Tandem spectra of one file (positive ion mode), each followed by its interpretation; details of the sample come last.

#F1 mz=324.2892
big peaks, over 30% at m/z 264.268 [C18H34N+ (C2H4O2 lost)].
mid-size peaks, 5 to 30% at m/z 252.270,265.272,294.272,295.281,306.276,324.291 [C20H38NO2+ (precursor)].
small peaks, up to 5% at m/z 98.981,135.120,310.307.
Interpretation: Composition C20H38NO2+; not identified further. This scan alone may not settle the call. tR 6.5 min.

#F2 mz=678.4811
big peaks, over 30% at m/z 678.479 [C35H68NO11+ (precursor)].
mid-size peaks, 5 to 30% at m/z 85.100 [C6H13+],89.059 [C4H9O2+],133.085 [C6H13O3+],165.092 [C10H13O2+],177.115 [C11H15NO+•],247.206 [C17H27O+],291.233,661.453 [C35H65O11+ (NH3 lost)],662.459.
Interpretation: Ion formula probably C35H68NO11+. tR 6.5 min.

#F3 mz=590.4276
big peaks, over 30% at m/z 573.400 [C31H57O9+ (NH3 lost)],590.427 [C31H60NO9+ (precursor)].
mid-size peaks, 5 to 30% at m/z 89.059,133.085,165.091 [C10H13O2+],177.113,247.203,291.230,574.404.
small peaks, up to 5% at m/z 292.234.
Interpretation: [M+NH4]+ of C31H56O9; a weak lead is CCCCCCCCCc1ccc(OCCOCCOCCOCCOCCOCCOCCOCCO)cc1 or something close to it. tR 6.5 min.
Possible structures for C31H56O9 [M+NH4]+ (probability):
- 0.19 CCCCCCC(C)(C)c1ccc(OCCOCCOCCOCCOCCOCCOCCOCCO)cc1
- 0.18 CCCCCCCCCc1ccc(OCCOCCOCCOCCOCCOCCOCCOCCO)cc1
- 0.63 other

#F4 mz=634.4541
big peaks, over 30% at m/z 634.454.
mid-size peaks, 5 to 30% at m/z 89.059 [C4H9O2+],121.063,133.086 [C6H13O3+],165.088,177.116,247.206 [C17H27O+],291.230,617.423 [C33H61O10+ (NH3 lost)],618.430.
Interpretation: Tentatively Nonoxynol-9, CCCCCCCCCc1ccc(OCCOCCOCCOCCOCCOCCOCCOCCOCCO)cc1 (C33H60O10, [M+NH4]+). tR 6.5 min.
Possible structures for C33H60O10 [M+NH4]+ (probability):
- 0.66 Nonoxynol-9, CCCCCCCCCc1ccc(OCCOCCOCCOCCOCCOCCOCCOCCOCCO)cc1
- 0.05 CCC(C)CC(C)(CC)c1ccc(OCCOCCOCCOCCOCCOCCOCCOCCOCCO)cc1
- 0.05 CCC(C)CCC(CC)c1ccc(OCCOCCOCCOCCOCCOCCOCCOCCOCCO)cc1
- 0.03 CCCCCCC(C)(C)c1ccc(OCCOCCOCCOCCOCCOCCOCCOCCOCCO)cc1
- 0.21 other

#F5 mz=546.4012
big peaks, over 30% at m/z 89.059,133.086,529.373 [C29H53O8+ (NH3 lost)],530.373,546.400 [C29H56NO8+ (precursor)].
mid-size peaks, 5 to 30% at m/z 121.066,247.206 [C17H27O+],291.232 [C19H31O2+],403.231 [C20H35O8+],471.295.
Interpretation: [M+NH4]+ of C29H52O8; a weak lead is CCCCCCCCCc1ccc(OCCOCCOCCOCCOCCOCCOCCO)cc1 or something close to it. tR 6.5 min.
Possible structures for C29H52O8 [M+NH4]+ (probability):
- 0.21 CCCCCCC(C)(C)c1ccc(OCCOCCOCCOCCOCCOCCOCCO)cc1
- 0.12 CCCCCCCCCc1ccc(OCCOCCOCCOCCOCCOCCOCCO)cc1
- 0.67 other

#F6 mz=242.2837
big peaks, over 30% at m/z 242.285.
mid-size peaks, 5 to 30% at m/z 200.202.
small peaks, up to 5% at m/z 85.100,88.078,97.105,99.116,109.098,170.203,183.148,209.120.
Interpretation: Composition C16H36N+; not identified further. This scan alone may not settle the call. tR 6.5 min.

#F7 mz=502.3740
big peaks, over 30% at m/z 359.204 [C18H31O7+],485.347 [C27H49O7+ (NH3 lost)],502.375 [C27H52NO7+ (precursor)].
mid-size peaks, 5 to 30% at m/z 89.060,121.063,133.087,165.091 [C10H13O2+],177.113,291.233,486.353.
Interpretation: C27H52NO7+; most likely C27H48O7 as [M+NH4]+. No structure assigned. tR 6.5 min.
Possible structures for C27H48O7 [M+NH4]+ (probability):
- 0.13 CCCCCCC(C)(C)c1ccc(OCCOCCOCCOCCOCCOCCO)cc1
- 0.12 CCCCCCCCCc1ccc(OCCOCCOCCOCCOCCOCCO)cc1
- 0.75 other

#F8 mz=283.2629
big peaks, over 30% at m/z 81.070 [C6H9+],83.085 [C6H11+],85.102 [C6H13+],97.101 [C7H13+],121.101 [C9H13+],149.131,247.241 [C18H31+ (2 H2O lost)],265.252 [C18H33O+ (H2O lost)].
mid-size peaks, 5 to 30% at m/z 248.240,266.262.
Interpretation: Composition C18H35O2+; not identified further. This scan alone may not settle the call. tR 6.6 min.

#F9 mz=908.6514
big peaks, over 30% at m/z 89.059 [C4H9O2+],133.086 [C6H13O3+],908.654 [C44H94NO17+ (precursor)].
mid-size peaks, 5 to 30% at m/z 177.112 [C8H17O4+],221.140 [C13H19NO2+•],257.247 [C16H33O2+],609.343,669.369,849.420,891.624 [C44H91O17+ (NH3 lost)].
Interpretation: C44H94NO17+; most likely C44H90O17 as [M+NH4]+. No structure assigned. tR 6.6 min.
Possible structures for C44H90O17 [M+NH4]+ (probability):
- 0.46 CCCCCCCCCCCCOCCOCCOCCOCCOCCOCCOCCOCCOCCOCCOCCOCCOCCOCCOCCOCCO
- 0.54 other

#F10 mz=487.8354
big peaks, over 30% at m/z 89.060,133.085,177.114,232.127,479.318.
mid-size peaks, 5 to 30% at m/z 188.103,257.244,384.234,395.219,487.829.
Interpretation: Fragments with one fitting formula: 89.060 C4H9O2+. Commonly read as 89.060 (polyethylene glycol unit), though other structures fit. tR 6.6 min.

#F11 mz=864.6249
big peaks, over 30% at m/z 864.626 [C42H90NO16+ (precursor)].
mid-size peaks, 5 to 30% at m/z 89.059 [C4H9O2+],133.086 [C6H13O3+],177.113.
small peaks, up to 5% at m/z 85.102,134.089,169.195 [C12H25+],221.135,257.248 [C16H33O2+],847.593.
Interpretation: C42H90NO16+; most likely C42H86O16 as [M+NH4]+. No structure assigned. tR 6.6 min.
Possible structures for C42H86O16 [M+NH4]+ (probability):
- 0.30 CCCCCCCCCCCCOCCOCCOCCOCCOCCOCCOCCOCCOCCOCCOCCOCCOCCOCCOCCO
- 0.70 other

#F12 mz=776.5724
big peaks, over 30% at m/z 776.572 [C38H82NO14+ (precursor)].
mid-size peaks, 5 to 30% at m/z 89.059 [C4H9O2+],133.085 [C6H13O3+],177.111,759.547 [C38H79O14+ (NH3 lost)].
small peaks, up to 5% at m/z 85.100 [C6H13+],87.045 [C4H7O2+],117.091 [C6H13O2+],131.070 [C6H11O3+],169.197.
Interpretation: [M+NH4]+ of C38H78O14; a weak lead is CCCCCCCCCCCCOCCOCCOCCOCCOCCOCCOCCOCCOCCOCCOCCOCCOCCO or something close to it. tR 6.6 min.
Possible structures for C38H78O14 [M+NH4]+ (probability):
- 0.37 CCCCCCCCCCCCOCCOCCOCCOCCOCCOCCOCCOCCOCCOCCOCCOCCOCCO
- 0.63 other

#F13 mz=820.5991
big peaks, over 30% at m/z 820.599 [C40H86NO15+ (precursor)].
mid-size peaks, 5 to 30% at m/z 89.060 [C4H9O2+],117.092 [C6H13O2+],133.086 [C6H13O3+],177.113 [C8H17O4+],523.307.
small peaks, up to 5% at m/z 441.307 [C24H43NO6+•],763.393,804.578,818.446.
Interpretation: Ion formula probably C40H86NO15+. tR 6.6 min.

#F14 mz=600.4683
big peaks, over 30% at m/z 89.059 [C4H9O2+],583.441 [C30H63O10+ (NH3 lost)],600.470 [C30H66NO10+ (precursor)].
mid-size peaks, 5 to 30% at m/z 133.086 [C6H13O3+],177.112 [C8H17O4+],584.444.
small peaks, up to 5% at m/z 221.138 [C10H21O5+],257.246 [C16H33O2+],415.253 [C18H39O10+],585.447.
Interpretation: [M+NH4]+ of C30H62O10; a weak lead is Polidocanol, CCCCCCCCCCCCOCCOCCOCCOCCOCCOCCOCCOCCOCCO or something close to it. tR 6.6 min.
Possible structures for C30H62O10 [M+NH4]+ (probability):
- 0.56 Polidocanol, CCCCCCCCCCCCOCCOCCOCCOCCOCCOCCOCCOCCOCCO
- 0.44 other

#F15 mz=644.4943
big peaks, over 30% at m/z 644.495 [C32H70NO11+ (precursor)].
mid-size peaks, 5 to 30% at m/z 85.101 [C6H13+],89.059 [C4H9O2+],133.086 [C6H13O3+],177.112 [C8H17O4+],627.467 [C32H67O11+ (NH3 lost)],628.473.
small peaks, up to 5% at m/z 90.066,169.194 [C12H25+],257.243.
Interpretation: [M+NH4]+ of C32H66O11; a weak lead is CCCCCCCCCCCCOCCOCCOCCOCCOCCOCCOCCOCCOCCOCCO or something close to it. tR 6.7 min.
Possible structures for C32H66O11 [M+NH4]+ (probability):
- 0.52 CCCCCCCCCCCCOCCOCCOCCOCCOCCOCCOCCOCCOCCOCCO
- 0.48 other

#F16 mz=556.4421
big peaks, over 30% at m/z 89.059 [C4H9O2+],539.417 [C28H59O9+ (NH3 lost)],556.443 [C28H62NO9+ (precursor)].
mid-size peaks, 5 to 30% at m/z 133.086 [C6H13O3+],177.111 [C8H17O4+],221.139,257.247 [C16H33O2+],301.274 [C18H37O3+],371.227 [C16H35O9+],540.419.
Interpretation: [M+NH4]+ of C28H58O9; a weak lead is Octaethylene glycol monododecyl ether, CCCCCCCCCCCCOCCOCCOCCOCCOCCOCCOCCOCCO or something close to it. tR 6.7 min.
Possible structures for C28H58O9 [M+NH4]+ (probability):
- 0.63 Octaethylene glycol monododecyl ether, CCCCCCCCCCCCOCCOCCOCCOCCOCCOCCOCCOCCO
- 0.37 other

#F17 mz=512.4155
big peaks, over 30% at m/z 89.060 [C4H9O2+],133.087 [C6H13O3+],495.388 [C26H55O8+ (NH3 lost)],512.415 [C26H58NO8+ (precursor)].
mid-size peaks, 5 to 30% at m/z 85.101 [C6H13+],177.112 [C8H17O4+],213.221 [C14H29O+],257.250,327.199 [C14H31O8+],496.395.
Interpretation: [M+NH4]+ of C26H54O8; a weak lead is Dodecylheptaglycol, CCCCCCCCCCCCOCCOCCOCCOCCOCCOCCOCCO or something close to it. tR 6.7 min.
Possible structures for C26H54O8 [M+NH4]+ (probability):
- 0.69 Dodecylheptaglycol, CCCCCCCCCCCCOCCOCCOCCOCCOCCOCCOCCO
- 0.31 other

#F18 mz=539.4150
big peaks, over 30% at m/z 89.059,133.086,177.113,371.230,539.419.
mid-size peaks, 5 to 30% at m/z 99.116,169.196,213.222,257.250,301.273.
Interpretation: Fragments with one fitting formula: 133.086 C6H13O3+, 99.116 C7H15+, 89.059 C4H9O2+. Commonly read as 133.086 (polyethylene glycol unit), 89.059 (polyethylene glycol unit), though other structures fit. tR 6.7 min.

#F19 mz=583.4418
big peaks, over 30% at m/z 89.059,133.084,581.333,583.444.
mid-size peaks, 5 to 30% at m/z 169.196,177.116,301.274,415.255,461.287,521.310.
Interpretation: Ion formula probably C30H63O10+. This ion alone may not settle the call. tR 6.7 min.

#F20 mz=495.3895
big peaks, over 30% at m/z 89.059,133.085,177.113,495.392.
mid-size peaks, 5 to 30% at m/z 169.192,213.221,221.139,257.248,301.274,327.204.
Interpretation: Fragments with one fitting formula: 89.059 C4H9O2+. Commonly read as 89.059 (polyethylene glycol unit), though other structures fit. tR 6.7 min.

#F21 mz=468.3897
big peaks, over 30% at m/z 451.363 [C24H51O7+ (NH3 lost)],468.389 [C24H54NO7+ (precursor)].
mid-size peaks, 5 to 30% at m/z 89.059,133.086,177.111,257.250,283.176 [C12H27O7+],301.271,452.366.
small peaks, up to 5% at m/z 294.313.
Interpretation: [M+NH4]+ of C24H50O7; a weak lead is Hexaethylene glycol monododecyl ether, CCCCCCCCCCCCOCCOCCOCCOCCOCCOCCO or something close to it. tR 6.7 min.
Possible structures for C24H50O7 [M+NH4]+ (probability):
- 0.70 Hexaethylene glycol monododecyl ether, CCCCCCCCCCCCOCCOCCOCCOCCOCCOCCO
- 0.30 other

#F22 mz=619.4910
big peaks, over 30% at m/z 321.240 [C18H34NaO3+].
mid-size peaks, 5 to 30% at m/z 322.243.
small peaks, up to 5% at m/z 323.246,540.006.
Interpretation: Ion formula probably C36H68NaO6+. tR 6.7 min.

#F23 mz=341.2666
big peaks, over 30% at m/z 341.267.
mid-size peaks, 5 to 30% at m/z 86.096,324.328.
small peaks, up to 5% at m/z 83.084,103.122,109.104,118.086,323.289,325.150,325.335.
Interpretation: Fragments with one fitting formula: 118.086 C5H12NO2+, 103.122 C5H15N2+, 86.096 C5H12N+. Commonly read as 86.096 (leucine or isoleucine immonium), though other structures fit. tR 6.7 min.

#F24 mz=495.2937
big peaks, over 30% at m/z 495.295 [C25H44NaO8+ (precursor)].
mid-size peaks, 5 to 30% at m/z 315.226,375.252 [C23H35O4+],376.258,435.272 [C23H40NaO6+ (C2H4O2 lost)],493.306.
small peaks, up to 5% at m/z 133.086 [C6H13O3+],233.231,436.277,437.278.
Interpretation: Ion formula probably C25H44NaO8+. This scan alone may not settle the call. tR 6.8 min.

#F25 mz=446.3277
big peaks, over 30% at m/z 120.080 [C8H10N+],166.087 [C9H12NO2+],400.324,444.345,446.325 [C27H44NO4+ (precursor)].
mid-size peaks, 5 to 30% at m/z 121.082,131.050 [C9H7O+],167.090,428.321,443.332.
Interpretation: Ion formula probably C27H44NO4+. This scan alone may not settle the call. tR 6.8 min.

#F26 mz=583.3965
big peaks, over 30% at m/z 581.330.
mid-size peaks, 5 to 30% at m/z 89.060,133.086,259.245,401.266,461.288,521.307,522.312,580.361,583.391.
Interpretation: Fragments with one fitting formula: 133.086 C6H13O3+, 89.060 C4H9O2+. tR 6.8 min.

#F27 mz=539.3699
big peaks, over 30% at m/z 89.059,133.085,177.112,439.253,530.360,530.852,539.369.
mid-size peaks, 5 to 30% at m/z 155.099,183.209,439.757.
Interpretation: Fragments with one fitting formula: 89.059 C4H9O2+. Commonly read as 89.059 (polyethylene glycol unit), though other structures fit. tR 6.8 min.

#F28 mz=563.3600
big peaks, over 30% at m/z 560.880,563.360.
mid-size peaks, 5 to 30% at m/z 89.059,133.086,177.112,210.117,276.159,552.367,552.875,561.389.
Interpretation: Fragments with one fitting formula: 133.086 C6H13O3+. Commonly read as 133.086 (polyethylene glycol unit), though other structures fit. tR 6.8 min.

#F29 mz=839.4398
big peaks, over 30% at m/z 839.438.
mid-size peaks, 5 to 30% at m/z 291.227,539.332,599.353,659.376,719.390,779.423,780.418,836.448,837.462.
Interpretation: Ion formula probably C41H68NaO16+. This scan alone may not settle the call. tR 6.8 min.

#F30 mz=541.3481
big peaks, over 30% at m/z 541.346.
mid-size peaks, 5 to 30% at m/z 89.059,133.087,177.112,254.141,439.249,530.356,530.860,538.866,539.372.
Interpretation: Fragments with one fitting formula: 89.059 C4H9O2+. Commonly read as 89.059 (polyethylene glycol unit), though other structures fit. tR 6.8 min.

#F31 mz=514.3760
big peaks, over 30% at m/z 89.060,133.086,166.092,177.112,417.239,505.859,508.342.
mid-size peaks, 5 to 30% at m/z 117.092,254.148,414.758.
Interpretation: Ion formula probably C28H52NO7+. This scan alone may not settle the call. tR 6.8 min.

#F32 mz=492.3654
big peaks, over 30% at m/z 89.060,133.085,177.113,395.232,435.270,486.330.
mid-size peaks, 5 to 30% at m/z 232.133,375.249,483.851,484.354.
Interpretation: Fragments with one fitting formula: 89.060 C4H9O2+. Commonly read as 89.060 (polyethylene glycol unit), though other structures fit. tR 6.8 min.

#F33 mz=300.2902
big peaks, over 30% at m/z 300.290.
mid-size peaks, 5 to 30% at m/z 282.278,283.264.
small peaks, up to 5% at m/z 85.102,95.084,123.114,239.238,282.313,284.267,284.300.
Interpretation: Composition C18H38NO2+; not identified further. This scan alone may not settle the call. tR 6.8 min.

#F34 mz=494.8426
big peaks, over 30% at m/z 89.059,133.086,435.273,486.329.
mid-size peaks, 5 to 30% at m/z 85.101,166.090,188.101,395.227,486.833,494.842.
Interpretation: Fragments with one fitting formula: 133.086 C6H13O3+, 89.059 C4H9O2+, 85.101 C6H13+. Commonly read as 133.086 (polyethylene glycol unit), 89.059 (polyethylene glycol unit), though other structures fit. tR 6.9 min.

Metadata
Organism or sample type: Homo sapiens
Mass spectrometer: maXis impact HD
Study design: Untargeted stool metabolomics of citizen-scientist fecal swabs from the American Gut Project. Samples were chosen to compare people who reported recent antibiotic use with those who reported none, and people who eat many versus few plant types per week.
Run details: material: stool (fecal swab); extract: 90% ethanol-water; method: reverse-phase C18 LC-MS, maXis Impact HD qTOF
Dataset: American Gut Phase 1 - Metabolomics
